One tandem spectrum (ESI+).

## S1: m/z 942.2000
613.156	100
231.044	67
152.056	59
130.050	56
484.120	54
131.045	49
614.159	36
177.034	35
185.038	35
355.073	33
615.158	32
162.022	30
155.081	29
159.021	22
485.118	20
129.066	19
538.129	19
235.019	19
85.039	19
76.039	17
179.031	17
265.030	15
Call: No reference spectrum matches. No confident formula. Low-mass fragments fit 130.050 C5H8NO3+, 129.066 C5H9N2O2+, 85.039 C3H5N2O+, 76.039 C2H6NO2+. RT 129 s.

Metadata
Organism: Pseudomonas aeruginosa
Mass spectrometer: timsTOF Pro
Study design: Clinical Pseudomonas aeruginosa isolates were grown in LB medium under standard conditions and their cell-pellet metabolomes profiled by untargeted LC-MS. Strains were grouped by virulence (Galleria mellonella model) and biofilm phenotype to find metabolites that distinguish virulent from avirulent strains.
Material: bacterial cell pellet
Extract: methanol
Strain: isolate F2165
Medium: LB medium
Method: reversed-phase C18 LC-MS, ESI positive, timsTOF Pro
Time: grown to OD600 about 2
Data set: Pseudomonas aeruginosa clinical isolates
